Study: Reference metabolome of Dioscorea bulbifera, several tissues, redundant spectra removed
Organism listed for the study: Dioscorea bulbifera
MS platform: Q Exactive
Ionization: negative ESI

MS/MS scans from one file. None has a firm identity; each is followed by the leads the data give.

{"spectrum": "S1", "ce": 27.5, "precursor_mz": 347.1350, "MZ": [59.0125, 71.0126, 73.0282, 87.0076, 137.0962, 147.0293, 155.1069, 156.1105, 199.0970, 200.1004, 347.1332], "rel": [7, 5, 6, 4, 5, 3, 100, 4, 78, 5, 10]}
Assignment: Tentative formulas, best first: C16H19N4O5- (score 0.24, explains 88%). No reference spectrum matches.

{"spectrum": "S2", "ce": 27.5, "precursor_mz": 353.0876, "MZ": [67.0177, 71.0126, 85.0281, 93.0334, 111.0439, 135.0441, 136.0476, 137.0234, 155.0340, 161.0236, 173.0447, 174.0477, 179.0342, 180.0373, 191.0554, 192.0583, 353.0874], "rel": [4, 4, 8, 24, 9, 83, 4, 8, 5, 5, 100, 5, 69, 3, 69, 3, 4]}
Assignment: Best ion formula, uncertain: C16H17O9-. This spectrum alone may not be enough to confirm it.
Fragment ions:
- 135.0441: C8H7O2-
- 137.0234: C7H5O3-
- 155.0340: C7H7O4-
- 161.0236: C9H5O3-
- 173.0447: C7H9O5-
- 179.0342: C9H7O4-
- 191.0554: C7H11O6-
- 353.0874: precursor

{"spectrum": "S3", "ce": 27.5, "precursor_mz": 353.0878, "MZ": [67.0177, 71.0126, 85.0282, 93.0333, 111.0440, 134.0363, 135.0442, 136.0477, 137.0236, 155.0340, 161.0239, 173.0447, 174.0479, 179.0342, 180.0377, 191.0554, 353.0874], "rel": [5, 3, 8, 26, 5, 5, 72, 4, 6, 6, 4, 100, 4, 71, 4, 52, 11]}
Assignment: Best ion formula, uncertain: C16H17O9-. This spectrum alone may not be enough to confirm it.
Fragment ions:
- 135.0442: C8H7O2-
- 137.0236: C7H5O3-
- 155.0340: C7H7O4-
- 173.0447: C7H9O5-
- 179.0342: C9H7O4-
- 191.0554: C7H11O6-
- 353.0874: precursor

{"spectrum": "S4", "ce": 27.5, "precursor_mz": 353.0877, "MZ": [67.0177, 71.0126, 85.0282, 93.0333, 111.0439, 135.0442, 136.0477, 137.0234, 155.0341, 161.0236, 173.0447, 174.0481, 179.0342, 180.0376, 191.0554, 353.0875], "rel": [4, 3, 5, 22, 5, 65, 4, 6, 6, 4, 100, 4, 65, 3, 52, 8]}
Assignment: Best ion formula, uncertain: C16H17O9-. This spectrum alone may not be enough to confirm it.
Fragment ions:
- 135.0442: C8H7O2-
- 137.0234: C7H5O3-
- 155.0341: C7H7O4-
- 161.0236: C9H5O3-
- 173.0447: C7H9O5-
- 179.0342: C9H7O4-
- 191.0554: C7H11O6-
- 353.0875: precursor

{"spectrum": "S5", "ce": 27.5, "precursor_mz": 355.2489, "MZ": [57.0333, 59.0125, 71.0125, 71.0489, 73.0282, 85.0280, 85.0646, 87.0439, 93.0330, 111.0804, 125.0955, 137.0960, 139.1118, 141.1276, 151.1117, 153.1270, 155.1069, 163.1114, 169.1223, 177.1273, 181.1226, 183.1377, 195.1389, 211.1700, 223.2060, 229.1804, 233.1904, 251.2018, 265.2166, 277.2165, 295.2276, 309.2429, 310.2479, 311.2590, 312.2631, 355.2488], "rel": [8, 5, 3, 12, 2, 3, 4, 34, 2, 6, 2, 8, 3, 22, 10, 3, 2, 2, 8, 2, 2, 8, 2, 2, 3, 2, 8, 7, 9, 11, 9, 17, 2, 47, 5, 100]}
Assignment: Precursor loses CO2 to 311.2590, CH2O2 to 309.2429, C2H4O2 to 295.2276. No confident formula. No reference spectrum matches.

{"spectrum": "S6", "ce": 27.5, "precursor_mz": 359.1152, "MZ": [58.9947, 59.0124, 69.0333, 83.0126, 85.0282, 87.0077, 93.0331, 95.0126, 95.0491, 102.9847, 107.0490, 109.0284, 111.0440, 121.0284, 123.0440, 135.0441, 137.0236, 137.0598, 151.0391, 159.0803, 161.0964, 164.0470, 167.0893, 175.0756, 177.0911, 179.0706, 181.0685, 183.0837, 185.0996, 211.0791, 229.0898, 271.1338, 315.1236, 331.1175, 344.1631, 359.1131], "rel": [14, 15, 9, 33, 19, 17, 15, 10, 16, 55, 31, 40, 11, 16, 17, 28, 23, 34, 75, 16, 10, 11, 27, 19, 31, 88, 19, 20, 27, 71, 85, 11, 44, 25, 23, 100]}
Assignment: Ion C19H19O7-, likely [M-H]- of C19H20O7; structure open.

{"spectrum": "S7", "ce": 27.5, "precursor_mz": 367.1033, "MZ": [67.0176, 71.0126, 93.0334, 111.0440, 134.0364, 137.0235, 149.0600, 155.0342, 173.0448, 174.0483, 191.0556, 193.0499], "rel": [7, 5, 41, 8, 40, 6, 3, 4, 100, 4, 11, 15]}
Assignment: Best ion formula, uncertain: C17H19O9-. This spectrum alone may not be enough to confirm it.
Fragment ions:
- 134.0364: C8H6O2-•
- 137.0235: C7H5O3-
- 155.0342: C7H7O4-
- 173.0448: C7H9O5-
- 191.0556: C7H11O6-
- 193.0499: C10H9O4-
Possible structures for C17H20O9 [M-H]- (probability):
- 3-O-Feruloylquinic acid, COc1cc(C=CC(=O)OC2CC(O)(C(=O)O)CC(O)C2O)ccc1O 0.20
- 4-Feruloylquinic acid, COc1cc(C=CC(=O)OC2C(O)CC(O)(C(=O)O)CC2O)ccc1O 0.13
- COc1ccc(C=CC(=O)OC2C(O)CC(O)(C(=O)O)CC2O)cc1O 0.07
- COc1ccc(C=CC(=O)OC2CC(O)(C(=O)O)CC(O)C2O)cc1O 0.05
- Methyl chlorogenate, COC(=O)C1(O)CC(O)C(O)C(OC(=O)C=Cc2ccc(O)c(O)c2)C1 0.04
- not listed 0.51

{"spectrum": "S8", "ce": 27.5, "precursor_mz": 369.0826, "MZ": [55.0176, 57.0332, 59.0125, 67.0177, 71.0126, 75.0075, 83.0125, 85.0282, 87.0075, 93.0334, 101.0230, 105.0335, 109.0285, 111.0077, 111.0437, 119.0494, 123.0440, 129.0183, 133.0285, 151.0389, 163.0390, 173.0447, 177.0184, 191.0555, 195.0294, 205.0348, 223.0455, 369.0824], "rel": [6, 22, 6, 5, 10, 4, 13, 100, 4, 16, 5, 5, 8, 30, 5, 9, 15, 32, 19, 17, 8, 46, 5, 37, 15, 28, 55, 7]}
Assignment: Ion C16H17O10-, likely [M-H]- of C16H18O10; structure open.
Fragment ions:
- 105.0335: C7H5O-
- 109.0285: C6H5O2-
- 119.0494: C8H7O-
- 129.0183: C5H5O4-
- 133.0285: C8H5O2-
- 163.0390: C9H7O3-
- 173.0447: C7H9O5-
- 177.0184: C9H5O4-
- 191.0555: C7H11O6-
- 195.0294: C9H7O5-
- 205.0348: C7H9O7-
- 223.0455: C7H11O8-
- 369.0824: precursor

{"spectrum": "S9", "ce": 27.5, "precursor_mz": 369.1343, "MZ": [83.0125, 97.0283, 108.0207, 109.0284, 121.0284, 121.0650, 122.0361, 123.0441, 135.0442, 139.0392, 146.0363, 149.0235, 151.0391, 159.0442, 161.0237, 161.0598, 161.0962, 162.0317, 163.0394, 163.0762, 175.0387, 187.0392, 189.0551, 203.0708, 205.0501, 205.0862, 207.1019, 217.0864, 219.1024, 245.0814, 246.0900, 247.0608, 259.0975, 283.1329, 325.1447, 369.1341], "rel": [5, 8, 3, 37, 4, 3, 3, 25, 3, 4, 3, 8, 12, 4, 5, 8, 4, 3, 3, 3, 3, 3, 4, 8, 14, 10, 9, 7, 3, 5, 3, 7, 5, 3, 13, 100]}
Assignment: Ion C21H21O6-, likely [M-H]- of C21H22O6; structure open.
Fragment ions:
- 121.0650: C8H9O-
- 123.0441: C7H7O2-
- 135.0442: C8H7O2-
- 139.0392: C7H7O3-
- 149.0235: C8H5O3-
- 151.0391: C8H7O3-
- 159.0442: C10H7O2-
- 161.0237: C9H5O3-
- 161.0598: C10H9O2-
- 161.0962: C11H13O-
- 163.0394: C9H7O3-
- 163.0762: C10H11O2-
- 187.0392: C11H7O3-
- 189.0551: C11H9O3-
- 203.0708: C12H11O3-
- 205.0501: C11H9O4-
- 205.0862: C12H13O3-
- 207.1019: C12H15O3-
- 217.0864: C13H13O3-
- 219.1024: C13H15O3-
- 245.0814: C14H13O4-
- 247.0608: C13H11O5-
- 259.0975: C15H15O4-
- 283.1329: C18H19O3-
- 325.1447: C20H21O4-
- 369.1341: precursor

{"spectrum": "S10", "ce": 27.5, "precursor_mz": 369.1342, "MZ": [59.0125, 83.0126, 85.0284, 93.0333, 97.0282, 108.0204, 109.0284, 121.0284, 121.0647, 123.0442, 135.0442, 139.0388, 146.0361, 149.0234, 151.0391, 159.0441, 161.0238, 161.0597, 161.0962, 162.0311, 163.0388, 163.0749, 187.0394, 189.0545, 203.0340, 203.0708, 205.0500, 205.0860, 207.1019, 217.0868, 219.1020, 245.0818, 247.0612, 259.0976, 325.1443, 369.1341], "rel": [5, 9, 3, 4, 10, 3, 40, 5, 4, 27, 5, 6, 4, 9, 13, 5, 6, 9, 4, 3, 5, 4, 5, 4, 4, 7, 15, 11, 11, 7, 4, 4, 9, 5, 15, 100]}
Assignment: Precursor loses CO2 to 325.1443. Low-mass fragments fit 108.0204 C4H2N3O-. No confident formula. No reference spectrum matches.

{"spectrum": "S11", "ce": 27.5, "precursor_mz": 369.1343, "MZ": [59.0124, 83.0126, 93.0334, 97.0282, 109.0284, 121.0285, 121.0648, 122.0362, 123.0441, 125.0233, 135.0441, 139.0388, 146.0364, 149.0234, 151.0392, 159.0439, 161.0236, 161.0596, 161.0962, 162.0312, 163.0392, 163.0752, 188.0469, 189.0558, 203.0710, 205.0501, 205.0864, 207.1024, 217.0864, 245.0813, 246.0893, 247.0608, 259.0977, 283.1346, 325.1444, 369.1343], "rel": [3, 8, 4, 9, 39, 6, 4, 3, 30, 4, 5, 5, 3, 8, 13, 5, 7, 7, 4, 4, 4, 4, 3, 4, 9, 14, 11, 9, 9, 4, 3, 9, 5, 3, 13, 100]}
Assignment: Precursor loses CO2 to 325.1444. Low-mass fragments fit 122.0362 C5H4N3O-. No confident formula. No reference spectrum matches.

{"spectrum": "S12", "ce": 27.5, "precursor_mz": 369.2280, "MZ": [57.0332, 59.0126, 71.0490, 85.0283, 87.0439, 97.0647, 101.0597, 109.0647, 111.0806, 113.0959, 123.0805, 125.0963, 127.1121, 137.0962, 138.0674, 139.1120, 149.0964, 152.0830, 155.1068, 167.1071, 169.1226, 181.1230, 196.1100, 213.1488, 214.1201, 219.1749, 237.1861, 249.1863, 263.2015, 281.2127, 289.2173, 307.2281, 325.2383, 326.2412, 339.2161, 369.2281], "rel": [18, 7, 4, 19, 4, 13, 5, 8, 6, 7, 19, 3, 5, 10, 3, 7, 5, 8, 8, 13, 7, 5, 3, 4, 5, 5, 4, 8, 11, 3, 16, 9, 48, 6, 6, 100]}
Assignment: Precursor loses CO2 to 325.2383. Low-mass fragments fit 152.0830 C7H10N3O-, 138.0674 C6H8N3O-. No confident formula. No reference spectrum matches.

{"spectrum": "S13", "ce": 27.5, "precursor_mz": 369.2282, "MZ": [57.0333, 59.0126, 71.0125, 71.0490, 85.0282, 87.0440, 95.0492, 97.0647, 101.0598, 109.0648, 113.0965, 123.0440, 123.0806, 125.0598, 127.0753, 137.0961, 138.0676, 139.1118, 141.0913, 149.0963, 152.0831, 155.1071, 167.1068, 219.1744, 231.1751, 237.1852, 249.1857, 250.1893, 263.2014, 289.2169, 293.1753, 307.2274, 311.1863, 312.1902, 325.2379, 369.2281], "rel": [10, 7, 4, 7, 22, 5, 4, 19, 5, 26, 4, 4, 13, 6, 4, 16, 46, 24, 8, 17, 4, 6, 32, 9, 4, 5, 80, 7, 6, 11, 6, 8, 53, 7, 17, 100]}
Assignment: Best ion formula, uncertain: C20H33O6-.
Fragment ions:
- 101.0598: C5H9O2-
- 113.0965: C7H13O-
- 123.0806: C8H11O-
- 125.0598: C7H9O2-
- 137.0961: C9H13O-
- 138.0676: C8H10O2-•
- 139.1118: C9H15O-
- 141.0913: C8H13O2-
- 149.0963: C10H13O-
- 155.1071: C9H15O2-
- 167.1068: C10H15O2-
- 219.1744: C15H23O-
- 231.1751: C16H23O-
- 237.1852: C15H25O2-
- 249.1857: C16H25O2-
- 263.2014: C17H27O2-
- 289.2169: C19H29O2-
- 293.1753: C17H25O4-
- 307.2274: C19H31O3-
- 311.1863: C17H27O5-
- 325.2379: C19H33O4-
- 369.2281: precursor

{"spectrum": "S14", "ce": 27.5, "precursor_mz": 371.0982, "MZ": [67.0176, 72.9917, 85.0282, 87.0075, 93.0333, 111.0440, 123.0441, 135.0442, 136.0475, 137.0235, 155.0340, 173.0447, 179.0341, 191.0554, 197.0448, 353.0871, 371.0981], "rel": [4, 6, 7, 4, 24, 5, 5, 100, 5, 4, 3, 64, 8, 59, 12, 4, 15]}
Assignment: Best ion formula, uncertain: C16H19O10-. This spectrum alone may not be enough to confirm it.
Fragment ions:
- 123.0441: C7H7O2-
- 135.0442: C8H7O2-
- 137.0235: C7H5O3-
- 173.0447: C7H9O5-
- 179.0341: C9H7O4-
- 191.0554: C7H11O6-
- 197.0448: C9H9O5-
- 371.0981: precursor

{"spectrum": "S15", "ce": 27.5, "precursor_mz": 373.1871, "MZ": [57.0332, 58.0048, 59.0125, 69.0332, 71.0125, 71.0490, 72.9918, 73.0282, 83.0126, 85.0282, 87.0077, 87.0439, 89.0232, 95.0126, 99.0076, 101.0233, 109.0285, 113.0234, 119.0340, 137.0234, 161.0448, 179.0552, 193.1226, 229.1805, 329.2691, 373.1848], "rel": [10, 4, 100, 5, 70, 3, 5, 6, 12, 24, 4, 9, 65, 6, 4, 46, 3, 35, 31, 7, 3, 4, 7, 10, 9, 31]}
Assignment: Best ion formula, uncertain: C18H29O8-. This spectrum alone may not be enough to confirm it.
